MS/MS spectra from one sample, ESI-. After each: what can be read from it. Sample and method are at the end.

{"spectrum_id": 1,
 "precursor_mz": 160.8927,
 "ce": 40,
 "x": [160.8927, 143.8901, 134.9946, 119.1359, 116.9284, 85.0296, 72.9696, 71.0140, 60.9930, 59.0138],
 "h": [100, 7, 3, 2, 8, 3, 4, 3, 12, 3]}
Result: Unknown. Retention time: 1457 s.

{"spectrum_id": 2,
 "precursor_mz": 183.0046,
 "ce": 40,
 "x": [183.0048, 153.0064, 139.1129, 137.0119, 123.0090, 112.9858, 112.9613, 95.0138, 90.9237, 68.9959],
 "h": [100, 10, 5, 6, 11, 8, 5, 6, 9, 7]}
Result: Ion C6H3N2O5-, likely [M-H]- of C6H4N2O5; structure open. The spectrum may be mixed. Retention time: 1457 s.

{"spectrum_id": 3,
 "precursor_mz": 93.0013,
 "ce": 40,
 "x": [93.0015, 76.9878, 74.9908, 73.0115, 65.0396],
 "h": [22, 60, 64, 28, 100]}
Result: Ion formula probably C2H5O2S-. Another ion of the same compound would help confirm this. The spectrum may be mixed. Retention time: 1456 s.

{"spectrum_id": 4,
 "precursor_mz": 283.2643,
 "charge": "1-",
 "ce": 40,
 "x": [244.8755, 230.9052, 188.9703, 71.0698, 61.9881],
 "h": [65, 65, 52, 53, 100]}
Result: Ion formula probably C18H35O2-. Much of the strong signal is not assigned to this ion. Retention time: 1458 s.

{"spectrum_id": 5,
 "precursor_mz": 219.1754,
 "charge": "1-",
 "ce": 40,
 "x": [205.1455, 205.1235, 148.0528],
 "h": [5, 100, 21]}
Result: Ion formula probably C15H23O-. Much of the strong signal is not assigned to this ion. Retention time: 1455 s.

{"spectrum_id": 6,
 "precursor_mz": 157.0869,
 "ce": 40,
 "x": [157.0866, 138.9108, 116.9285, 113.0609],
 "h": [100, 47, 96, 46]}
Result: Ion formula probably C8H13O3-. The spectrum may be mixed. Retention time: 1456 s.

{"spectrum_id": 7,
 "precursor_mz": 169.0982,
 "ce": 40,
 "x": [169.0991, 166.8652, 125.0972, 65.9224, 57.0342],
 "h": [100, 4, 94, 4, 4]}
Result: The ion is C8H13N2O2-. Retention time: 1458 s.

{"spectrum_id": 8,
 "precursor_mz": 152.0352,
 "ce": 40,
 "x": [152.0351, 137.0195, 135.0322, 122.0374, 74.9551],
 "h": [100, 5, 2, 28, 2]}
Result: Ion C7H6NO3-, likely [M-H]- of C7H7NO3; structure open. Retention time: 1457 s.

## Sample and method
Mass spectrometer: Thermo Q Exactive HF-X Orbitrap
Method: negative ion data-dependent MS/MS
Run type: pooled QC
Sample: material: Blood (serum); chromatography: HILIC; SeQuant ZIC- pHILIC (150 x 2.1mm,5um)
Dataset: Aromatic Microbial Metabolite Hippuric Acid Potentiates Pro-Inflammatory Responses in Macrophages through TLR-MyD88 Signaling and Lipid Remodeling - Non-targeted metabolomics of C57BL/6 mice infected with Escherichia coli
